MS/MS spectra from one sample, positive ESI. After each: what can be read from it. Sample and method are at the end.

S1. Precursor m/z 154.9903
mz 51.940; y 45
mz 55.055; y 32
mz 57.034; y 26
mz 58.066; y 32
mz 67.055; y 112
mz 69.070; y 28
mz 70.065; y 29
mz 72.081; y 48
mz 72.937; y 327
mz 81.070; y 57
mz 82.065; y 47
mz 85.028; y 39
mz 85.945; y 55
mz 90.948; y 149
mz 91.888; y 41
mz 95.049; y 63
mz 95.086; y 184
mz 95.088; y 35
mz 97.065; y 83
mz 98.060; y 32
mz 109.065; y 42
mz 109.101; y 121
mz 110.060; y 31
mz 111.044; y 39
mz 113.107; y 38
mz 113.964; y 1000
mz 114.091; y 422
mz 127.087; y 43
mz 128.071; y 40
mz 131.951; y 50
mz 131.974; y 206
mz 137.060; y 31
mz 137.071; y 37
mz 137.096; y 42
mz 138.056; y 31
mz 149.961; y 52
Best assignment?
Likely iron adduct ion: FeC4H7N2O+. Confidence 0.96. Retention 4.7 min.

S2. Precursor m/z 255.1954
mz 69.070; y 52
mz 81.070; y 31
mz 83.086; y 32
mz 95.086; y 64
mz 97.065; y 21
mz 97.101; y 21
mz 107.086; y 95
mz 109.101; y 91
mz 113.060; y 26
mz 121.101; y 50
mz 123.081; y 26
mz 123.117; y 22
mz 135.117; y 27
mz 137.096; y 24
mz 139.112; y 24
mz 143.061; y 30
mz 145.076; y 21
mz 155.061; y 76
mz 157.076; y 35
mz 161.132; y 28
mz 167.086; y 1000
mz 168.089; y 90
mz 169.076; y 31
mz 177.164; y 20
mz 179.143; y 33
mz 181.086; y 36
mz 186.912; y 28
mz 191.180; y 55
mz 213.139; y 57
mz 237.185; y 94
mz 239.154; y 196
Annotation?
Likely formula C15H26O3 ([M+H]+, ion C15H27O3+). Much of the strong signal is not assigned to this ion. Retention 4.6 min.

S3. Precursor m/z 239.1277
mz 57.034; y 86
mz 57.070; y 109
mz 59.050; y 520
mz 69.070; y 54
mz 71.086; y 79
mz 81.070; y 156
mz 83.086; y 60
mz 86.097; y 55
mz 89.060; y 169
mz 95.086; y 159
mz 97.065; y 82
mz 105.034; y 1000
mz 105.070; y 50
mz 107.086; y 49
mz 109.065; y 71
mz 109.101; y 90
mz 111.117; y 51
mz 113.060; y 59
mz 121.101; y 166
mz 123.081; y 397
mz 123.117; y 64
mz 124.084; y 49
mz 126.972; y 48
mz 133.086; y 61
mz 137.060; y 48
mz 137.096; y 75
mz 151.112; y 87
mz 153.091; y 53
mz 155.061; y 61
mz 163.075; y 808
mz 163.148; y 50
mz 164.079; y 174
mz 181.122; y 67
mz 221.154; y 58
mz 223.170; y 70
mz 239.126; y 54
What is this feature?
Likely formula C13H18O4 ([M+H]+, ion C13H19O4+). Likely class: Benzene and substituted derivatives. Confidence 0.90. Retention 4.7 min.
Annotated peaks: m/z 239.126 C13H19O4+ (precursor); m/z 181.122 C11H17O2+ (loss of C2H2O2); m/z 163.075 C10H11O2+ (loss of C3H8O2); m/z 153.091 C9H13O2+ (loss of C4H6O2); m/z 151.112 C10H15O+ (loss of C3H4O3); m/z 137.096 C9H13O+; m/z 137.060 C8H9O2+; m/z 133.086 C6H13O3+; m/z 123.117 C9H15+; m/z 123.081 C8H11O+; m/z 121.101 C9H13+; m/z 113.060 C6H9O2+; m/z 111.117 C8H15+; m/z 109.101 C8H13+; m/z 109.065 C7H9O+; m/z 107.086 C8H11+; m/z 105.070 C8H9+; m/z 105.034 C7H5O+; m/z 97.065 C6H9O+; m/z 95.086 C7H11+; m/z 89.060 C4H9O2+; m/z 83.086 C6H11+; m/z 81.070 C6H9+; m/z 71.086 C5H11+; m/z 69.070 C5H9+; m/z 59.050 C3H7O+; m/z 57.070 C4H9+; m/z 57.034 C3H5O+

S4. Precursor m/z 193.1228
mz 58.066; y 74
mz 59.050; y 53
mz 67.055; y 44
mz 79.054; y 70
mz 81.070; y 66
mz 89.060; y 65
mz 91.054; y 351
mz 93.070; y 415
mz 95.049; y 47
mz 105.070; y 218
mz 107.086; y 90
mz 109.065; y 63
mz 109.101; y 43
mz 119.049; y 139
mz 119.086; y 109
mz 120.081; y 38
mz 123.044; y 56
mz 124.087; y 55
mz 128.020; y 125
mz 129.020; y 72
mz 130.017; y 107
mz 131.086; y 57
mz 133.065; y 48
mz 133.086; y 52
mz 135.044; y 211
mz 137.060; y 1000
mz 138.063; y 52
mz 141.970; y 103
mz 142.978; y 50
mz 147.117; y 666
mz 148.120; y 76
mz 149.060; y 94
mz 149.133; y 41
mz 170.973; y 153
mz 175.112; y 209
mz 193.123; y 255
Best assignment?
Tentatively Senkyunolide A, CCCCC1OC(=O)C2=C1CCC=C2 (C12H16O2, [M+H]+). Confidence 0.56. Retention 4.6 min.
Candidates for C12H16O2 [M+H]+, with the chance of each: Senkyunolide A, CCCCC1OC(=O)C2=C1CCC=C2 (56%); something else (44%)
Annotated peaks: m/z 193.123 C12H17O2+ (precursor); m/z 175.112 C12H15O+ (loss of H2O); m/z 149.133 C11H17+ (loss of CO2); m/z 149.060 C9H9O2+ (loss of C3H8); m/z 147.117 C11H15+ (loss of CH2O2); m/z 137.060 C8H9O2+ (loss of C4H8); m/z 135.044 C8H7O2+ (loss of C4H10); m/z 133.065 C9H9O+ (loss of C3H8O); m/z 131.086 C10H11+ (loss of C2H6O2); m/z 123.044 C7H7O2+ (loss of C5H10); m/z 119.086 C9H11+ (loss of C3H6O2); m/z 119.049 C8H7O+ (loss of C4H10O); m/z 109.101 C8H13+ (loss of C4H4O2); m/z 109.065 C7H9O+ (loss of C5H8O); m/z 107.086 C8H11+ (loss of C4H6O2); m/z 105.070 C8H9+ (loss of C4H8O2); m/z 95.049 C6H7O+ (loss of C6H10O); m/z 93.070 C7H9+; m/z 91.054 C7H7+; m/z 81.070 C6H9+; m/z 79.054 C6H7+; m/z 67.055 C5H7+; m/z 59.050 C3H7O+

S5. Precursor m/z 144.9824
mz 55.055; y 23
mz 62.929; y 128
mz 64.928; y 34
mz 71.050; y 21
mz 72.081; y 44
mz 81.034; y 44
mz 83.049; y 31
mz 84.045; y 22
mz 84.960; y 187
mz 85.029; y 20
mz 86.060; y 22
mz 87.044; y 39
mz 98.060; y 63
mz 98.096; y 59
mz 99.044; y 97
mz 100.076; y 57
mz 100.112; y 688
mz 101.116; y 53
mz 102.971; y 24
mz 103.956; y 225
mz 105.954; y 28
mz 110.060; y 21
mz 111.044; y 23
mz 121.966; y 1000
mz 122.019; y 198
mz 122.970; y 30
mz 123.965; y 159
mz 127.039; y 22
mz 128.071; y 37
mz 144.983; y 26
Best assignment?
Reads as inorganic or metal-containing ion. This scan alone may not settle the call. Confidence 0.78. Retention 4.6 min.

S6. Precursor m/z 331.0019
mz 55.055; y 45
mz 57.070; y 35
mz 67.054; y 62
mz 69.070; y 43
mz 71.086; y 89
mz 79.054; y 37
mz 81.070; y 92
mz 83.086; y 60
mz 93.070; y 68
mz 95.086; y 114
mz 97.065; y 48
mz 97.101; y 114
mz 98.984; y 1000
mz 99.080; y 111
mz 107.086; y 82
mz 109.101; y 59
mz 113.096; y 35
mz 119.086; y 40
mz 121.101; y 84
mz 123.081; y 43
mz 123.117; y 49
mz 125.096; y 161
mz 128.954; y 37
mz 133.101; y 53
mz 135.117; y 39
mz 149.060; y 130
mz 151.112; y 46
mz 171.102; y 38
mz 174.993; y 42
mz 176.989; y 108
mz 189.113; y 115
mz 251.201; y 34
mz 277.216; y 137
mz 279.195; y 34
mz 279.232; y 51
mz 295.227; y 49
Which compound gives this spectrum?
Small ions: 125.096 C8H13O+, 121.101 C9H13+, 109.101 C8H13+, 107.086 C8H11+, 99.080 C6H11O+, 97.101 C7H13+, 95.086 C7H11+, 93.070 C7H9+, 83.086 C6H11+, 81.070 C6H9+, 71.086 C5H11+, 67.054 C5H7+. Retention 4.6 min.

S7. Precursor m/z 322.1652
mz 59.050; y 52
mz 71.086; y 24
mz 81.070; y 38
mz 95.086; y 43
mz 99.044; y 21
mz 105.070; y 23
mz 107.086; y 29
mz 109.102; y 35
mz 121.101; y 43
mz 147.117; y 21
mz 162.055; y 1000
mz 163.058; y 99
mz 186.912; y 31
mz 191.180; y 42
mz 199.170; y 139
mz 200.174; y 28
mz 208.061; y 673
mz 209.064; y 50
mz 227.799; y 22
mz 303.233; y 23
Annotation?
Ion formula probably C17H24NO5+. Confidence 0.65. Retention 4.5 min.
Annotated peaks: m/z 208.061 C10H10NO4+; m/z 191.180 C14H23+; m/z 162.055 C9H8NO2+; m/z 121.101 C9H13+; m/z 95.086 C7H11+; m/z 59.050 C3H7O+

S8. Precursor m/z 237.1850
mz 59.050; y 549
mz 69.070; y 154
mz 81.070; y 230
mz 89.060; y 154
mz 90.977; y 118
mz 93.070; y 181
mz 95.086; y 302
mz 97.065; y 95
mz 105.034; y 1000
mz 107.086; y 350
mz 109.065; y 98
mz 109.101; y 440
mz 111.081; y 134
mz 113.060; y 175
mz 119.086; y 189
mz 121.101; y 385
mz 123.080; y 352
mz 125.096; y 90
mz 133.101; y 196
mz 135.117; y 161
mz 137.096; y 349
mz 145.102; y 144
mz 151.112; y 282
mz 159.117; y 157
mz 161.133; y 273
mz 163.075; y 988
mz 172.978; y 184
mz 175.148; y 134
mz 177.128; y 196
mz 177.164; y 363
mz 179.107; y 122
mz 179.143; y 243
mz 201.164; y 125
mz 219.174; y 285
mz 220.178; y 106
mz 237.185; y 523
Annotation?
Likely formula C15H24O2 ([M+H]+, ion C15H25O2+). Confidence 0.81. Retention 4.5 min.
Annotated peaks: m/z 237.185 C15H25O2+ (precursor); m/z 219.174 C15H23O+ (loss of H2O); m/z 201.164 C15H21+ (loss of 2 H2O); m/z 179.143 C12H19O+ (loss of C3H6O); m/z 179.107 C11H15O2+ (loss of C4H10); m/z 177.164 C13H21+ (loss of C2H4O2); m/z 177.128 C12H17O+ (loss of C3H8O); m/z 175.148 C13H19+ (loss of C2H6O2); m/z 161.133 C12H17+ (loss of C3H8O2); m/z 159.117 C12H15+ (loss of C3H10O2); m/z 151.112 C10H15O+ (loss of C5H10O); m/z 137.096 C9H13O+; m/z 135.117 C10H15+; m/z 133.101 C10H13+; m/z 125.096 C8H13O+; m/z 123.080 C8H11O+; m/z 121.101 C9H13+; m/z 119.086 C9H11+; m/z 113.060 C6H9O2+; m/z 111.081 C7H11O+; m/z 109.101 C8H13+; m/z 109.065 C7H9O+; m/z 107.086 C8H11+; m/z 105.034 C7H5O+; m/z 97.065 C6H9O+; m/z 95.086 C7H11+; m/z 93.070 C7H9+; m/z 81.070 C6H9+; m/z 69.070 C5H9+; m/z 59.050 C3H7O+

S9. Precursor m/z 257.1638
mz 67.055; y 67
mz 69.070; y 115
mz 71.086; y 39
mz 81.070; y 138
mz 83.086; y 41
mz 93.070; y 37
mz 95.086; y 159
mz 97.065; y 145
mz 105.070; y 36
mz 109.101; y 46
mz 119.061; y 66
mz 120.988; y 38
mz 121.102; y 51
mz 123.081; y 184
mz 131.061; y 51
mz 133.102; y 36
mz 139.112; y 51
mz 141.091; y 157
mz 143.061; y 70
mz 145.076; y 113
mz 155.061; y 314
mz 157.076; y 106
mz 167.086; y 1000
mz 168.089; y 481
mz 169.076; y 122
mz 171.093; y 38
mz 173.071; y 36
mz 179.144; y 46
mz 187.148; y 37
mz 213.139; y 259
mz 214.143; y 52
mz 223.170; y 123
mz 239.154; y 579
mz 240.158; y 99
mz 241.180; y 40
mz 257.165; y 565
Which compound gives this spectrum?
Likely formula C16H20N2O ([M+H]+, ion C16H21N2O+). Confidence 0.72. Retention 4.7 min.
Annotated peaks: m/z 257.165 C16H21N2O+ (precursor); m/z 239.154 C16H19N2+ (loss of H2O); m/z 213.139 C14H17N2+ (loss of C2H4O); m/z 179.144 C12H19O+ (loss of C4H2N2); m/z 169.076 C11H9N2+ (loss of C5H12O); m/z 167.086 C13H11+ (loss of C3H10N2O); m/z 157.076 C10H9N2+; m/z 155.061 C10H7N2+; m/z 145.076 C9H9N2+; m/z 143.061 C9H7N2+; m/z 139.112 C9H15O+; m/z 131.061 C8H7N2+; m/z 123.081 C8H11O+; m/z 121.102 C9H13+; m/z 119.061 C7H7N2+; m/z 109.101 C8H13+; m/z 97.065 C6H9O+; m/z 95.086 C7H11+; m/z 83.086 C6H11+; m/z 81.070 C6H9+; m/z 69.070 C5H9+; m/z 67.055 C5H7+

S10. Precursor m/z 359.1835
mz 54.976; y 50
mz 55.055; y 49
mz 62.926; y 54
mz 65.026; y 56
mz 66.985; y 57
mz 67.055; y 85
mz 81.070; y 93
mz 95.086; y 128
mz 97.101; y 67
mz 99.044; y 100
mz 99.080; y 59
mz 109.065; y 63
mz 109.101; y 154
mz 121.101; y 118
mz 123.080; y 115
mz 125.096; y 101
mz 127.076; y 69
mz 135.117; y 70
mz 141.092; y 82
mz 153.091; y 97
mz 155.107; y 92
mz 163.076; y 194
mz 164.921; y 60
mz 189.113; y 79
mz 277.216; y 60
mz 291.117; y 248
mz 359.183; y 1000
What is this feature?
Ion formula probably C19H28NaO5+. This scan alone may not settle the call. Confidence 0.66. Retention 4.6 min.
Annotated peaks: m/z 359.183 C19H28NaO5+ (precursor); m/z 189.113 C9H17O4+; m/z 163.076 C10H11O2+; m/z 155.107 C9H15O2+; m/z 153.091 C9H13O2+; m/z 141.092 C8H13O2+; m/z 135.117 C10H15+; m/z 127.076 C7H11O2+; m/z 125.096 C8H13O+; m/z 123.080 C8H11O+; m/z 121.101 C9H13+; m/z 109.101 C8H13+; m/z 109.065 C7H9O+; m/z 99.080 C6H11O+; m/z 99.044 C5H7O2+; m/z 97.101 C7H13+; m/z 95.086 C7H11+; m/z 81.070 C6H9+; m/z 67.055 C5H7+; m/z 55.055 C4H7+

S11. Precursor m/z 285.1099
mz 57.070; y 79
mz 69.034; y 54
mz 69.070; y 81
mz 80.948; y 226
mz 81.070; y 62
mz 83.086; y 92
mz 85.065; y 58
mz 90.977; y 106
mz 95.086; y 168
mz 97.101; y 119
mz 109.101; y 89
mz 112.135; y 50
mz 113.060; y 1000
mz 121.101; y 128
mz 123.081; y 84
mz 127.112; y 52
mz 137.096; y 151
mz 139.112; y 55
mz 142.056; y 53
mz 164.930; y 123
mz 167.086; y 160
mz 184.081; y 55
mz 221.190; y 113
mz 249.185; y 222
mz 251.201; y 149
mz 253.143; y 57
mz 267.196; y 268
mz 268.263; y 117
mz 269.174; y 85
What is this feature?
Ion formula probably C12H22KO5+. This ion alone may not settle the call. Confidence 0.65. Retention 4.6 min.
Annotated peaks: m/z 139.112 C9H15O+; m/z 137.096 C9H13O+; m/z 127.112 C8H15O+; m/z 123.081 C8H11O+; m/z 121.101 C9H13+; m/z 113.060 C6H9O2+; m/z 109.101 C8H13+; m/z 97.101 C7H13+; m/z 95.086 C7H11+; m/z 85.065 C5H9O+; m/z 83.086 C6H11+; m/z 81.070 C6H9+; m/z 69.070 C5H9+; m/z 69.034 C4H5O+; m/z 57.070 C4H9+

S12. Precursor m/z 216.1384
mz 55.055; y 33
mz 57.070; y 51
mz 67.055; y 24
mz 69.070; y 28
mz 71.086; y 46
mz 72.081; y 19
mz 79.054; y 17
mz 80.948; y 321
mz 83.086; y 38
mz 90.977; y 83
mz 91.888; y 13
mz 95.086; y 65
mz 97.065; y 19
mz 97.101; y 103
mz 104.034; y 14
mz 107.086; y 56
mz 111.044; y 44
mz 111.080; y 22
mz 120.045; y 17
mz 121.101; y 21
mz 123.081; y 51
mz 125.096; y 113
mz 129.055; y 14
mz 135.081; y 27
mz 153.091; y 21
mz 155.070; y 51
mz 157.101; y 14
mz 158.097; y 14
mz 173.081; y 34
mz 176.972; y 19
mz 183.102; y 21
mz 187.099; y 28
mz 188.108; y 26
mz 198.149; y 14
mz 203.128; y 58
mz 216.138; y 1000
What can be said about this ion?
Ion formula probably C14H18NO+. Retention 4.6 min.

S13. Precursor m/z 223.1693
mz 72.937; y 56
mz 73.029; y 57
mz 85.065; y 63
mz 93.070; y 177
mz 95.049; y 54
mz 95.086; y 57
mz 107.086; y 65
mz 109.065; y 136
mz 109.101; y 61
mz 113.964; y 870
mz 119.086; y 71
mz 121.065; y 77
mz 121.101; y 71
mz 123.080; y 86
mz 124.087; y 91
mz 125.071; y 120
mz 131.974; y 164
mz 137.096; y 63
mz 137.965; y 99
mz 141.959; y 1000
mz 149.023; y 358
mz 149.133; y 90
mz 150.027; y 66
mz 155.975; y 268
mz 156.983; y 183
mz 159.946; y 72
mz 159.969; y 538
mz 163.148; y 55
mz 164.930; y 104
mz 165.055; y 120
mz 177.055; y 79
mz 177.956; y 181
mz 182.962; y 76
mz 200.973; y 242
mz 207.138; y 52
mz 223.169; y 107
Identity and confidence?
Ion formula C14H23O2+; adduct and structure open. This scan alone may not settle the call. Much of the strong signal is not assigned to this ion. Retention 4.6 min.

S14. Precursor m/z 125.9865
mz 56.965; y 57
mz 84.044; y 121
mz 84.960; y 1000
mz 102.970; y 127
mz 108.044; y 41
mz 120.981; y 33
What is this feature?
Likely calcium adduct ion: CaC3H4NO2+. Confidence 0.65. Retention 4.6 min.

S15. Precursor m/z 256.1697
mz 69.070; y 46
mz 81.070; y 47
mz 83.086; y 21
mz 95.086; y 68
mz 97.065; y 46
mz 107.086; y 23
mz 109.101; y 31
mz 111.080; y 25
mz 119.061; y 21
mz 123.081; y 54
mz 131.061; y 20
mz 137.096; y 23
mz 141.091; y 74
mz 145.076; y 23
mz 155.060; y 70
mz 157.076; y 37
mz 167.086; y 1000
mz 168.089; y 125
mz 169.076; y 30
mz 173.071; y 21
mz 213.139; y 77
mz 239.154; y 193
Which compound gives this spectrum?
Ion formula probably C17H22NO+. Likely class: Benzene and substituted derivatives. Confidence 0.88. Retention 4.7 min.
Annotated peaks: m/z 167.086 C13H11+ (loss of C4H11NO); m/z 123.081 C8H11O+; m/z 97.065 C6H9O+; m/z 95.086 C7H11+; m/z 81.070 C6H9+; m/z 69.070 C5H9+
